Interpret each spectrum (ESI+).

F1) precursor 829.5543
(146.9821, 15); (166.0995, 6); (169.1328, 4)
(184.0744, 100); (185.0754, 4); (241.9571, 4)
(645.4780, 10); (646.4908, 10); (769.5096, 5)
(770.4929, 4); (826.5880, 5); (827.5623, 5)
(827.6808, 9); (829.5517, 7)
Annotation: A weak lead: PC 40:9, C48H78NO8P, [M+H]+. What was isolated is the M+1 isotope of that ion. Estimated probability 0.58. It comes off at 785 s.

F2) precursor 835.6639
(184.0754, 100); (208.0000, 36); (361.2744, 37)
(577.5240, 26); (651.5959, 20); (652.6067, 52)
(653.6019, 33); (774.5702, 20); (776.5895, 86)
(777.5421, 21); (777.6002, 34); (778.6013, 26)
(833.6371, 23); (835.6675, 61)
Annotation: Ion formula probably C47H93N2NaO6P+. Likely class: Sphingolipids. Estimated probability 0.83. It comes off at 793 s.

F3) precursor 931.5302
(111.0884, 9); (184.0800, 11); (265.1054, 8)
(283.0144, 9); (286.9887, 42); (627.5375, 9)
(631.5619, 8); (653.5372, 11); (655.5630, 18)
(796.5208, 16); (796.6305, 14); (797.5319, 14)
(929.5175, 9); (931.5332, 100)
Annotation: Ion formula probably C49H81NaO13P+. It comes off at 795 s.

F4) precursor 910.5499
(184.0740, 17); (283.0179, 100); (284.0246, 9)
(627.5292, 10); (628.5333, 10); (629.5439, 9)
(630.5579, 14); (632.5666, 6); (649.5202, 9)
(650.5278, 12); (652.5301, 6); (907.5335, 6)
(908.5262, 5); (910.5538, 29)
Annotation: A weak lead: PI 38:4, C47H83O13P, [M+Na]+. What was isolated is the M+1 isotope of that ion. Estimated probability 0.69. It comes off at 798 s.

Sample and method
Sample origin: Homo sapiens
MS platform: maXis
Preparation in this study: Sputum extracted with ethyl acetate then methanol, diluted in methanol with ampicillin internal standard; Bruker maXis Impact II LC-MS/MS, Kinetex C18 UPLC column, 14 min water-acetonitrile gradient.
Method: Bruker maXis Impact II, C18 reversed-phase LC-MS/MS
Material: sputum
Extract: ethyl acetate and methanol
Clinical group: cystic fibrosis
Dataset: Longitudinal CF Sputum Samples
Tags: Cystic Fibrosis
